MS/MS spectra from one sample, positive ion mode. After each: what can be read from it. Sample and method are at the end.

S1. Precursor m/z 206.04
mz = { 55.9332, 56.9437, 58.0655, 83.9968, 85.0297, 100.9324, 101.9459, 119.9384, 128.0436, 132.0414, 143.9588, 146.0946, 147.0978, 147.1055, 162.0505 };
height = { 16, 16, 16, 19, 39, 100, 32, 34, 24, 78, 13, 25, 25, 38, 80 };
Reads as inorganic or metal-containing ion. A better scan would help confirm this. The spectrum may be mixed. tR 122 s.

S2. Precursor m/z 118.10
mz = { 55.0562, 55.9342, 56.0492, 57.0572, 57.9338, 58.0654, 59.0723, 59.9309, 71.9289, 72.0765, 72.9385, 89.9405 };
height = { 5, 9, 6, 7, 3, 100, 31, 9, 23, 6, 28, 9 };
Unknown. tR 122 s.

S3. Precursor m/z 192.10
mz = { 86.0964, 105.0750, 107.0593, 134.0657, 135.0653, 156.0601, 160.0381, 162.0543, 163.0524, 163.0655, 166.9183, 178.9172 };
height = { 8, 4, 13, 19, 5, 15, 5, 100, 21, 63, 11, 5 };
Reads as inorganic or metal-containing ion. A better scan would help confirm this. tR 122 s.

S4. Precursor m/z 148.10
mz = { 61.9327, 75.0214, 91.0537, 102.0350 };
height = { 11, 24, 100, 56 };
Reads as inorganic or metal-containing ion. A better scan would help confirm this. tR 122 s.

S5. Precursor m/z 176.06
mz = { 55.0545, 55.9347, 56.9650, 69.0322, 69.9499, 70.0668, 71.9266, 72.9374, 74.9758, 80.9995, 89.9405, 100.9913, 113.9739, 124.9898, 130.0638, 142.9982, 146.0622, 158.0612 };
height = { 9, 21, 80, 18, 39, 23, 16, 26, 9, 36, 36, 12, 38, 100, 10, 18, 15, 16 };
Reads as inorganic or metal-containing ion. A better scan would help confirm this. tR 122 s.

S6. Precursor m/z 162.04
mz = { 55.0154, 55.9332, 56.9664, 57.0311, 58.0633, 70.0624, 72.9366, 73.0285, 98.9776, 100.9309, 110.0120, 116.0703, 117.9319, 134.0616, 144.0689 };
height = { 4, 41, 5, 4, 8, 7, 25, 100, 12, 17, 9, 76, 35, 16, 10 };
No confident match or formula. tR 121 s.

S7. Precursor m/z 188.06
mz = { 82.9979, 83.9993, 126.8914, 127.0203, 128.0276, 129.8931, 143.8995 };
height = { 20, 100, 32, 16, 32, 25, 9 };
Reads as inorganic or metal-containing ion. A better scan would help confirm this. tR 122 s.

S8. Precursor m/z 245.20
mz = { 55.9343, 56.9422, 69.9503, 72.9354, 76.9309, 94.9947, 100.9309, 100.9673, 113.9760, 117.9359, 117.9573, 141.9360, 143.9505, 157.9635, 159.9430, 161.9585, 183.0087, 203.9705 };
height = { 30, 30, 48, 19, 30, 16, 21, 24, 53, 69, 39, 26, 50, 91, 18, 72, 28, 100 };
Reads as inorganic or metal-containing ion. tR 121 s.

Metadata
Organism: Mus musculus
MS platform: ABI Sciex 5600 TripleTOF
Genotype: wild type
Material: serum
Treatment: untreated control
Sample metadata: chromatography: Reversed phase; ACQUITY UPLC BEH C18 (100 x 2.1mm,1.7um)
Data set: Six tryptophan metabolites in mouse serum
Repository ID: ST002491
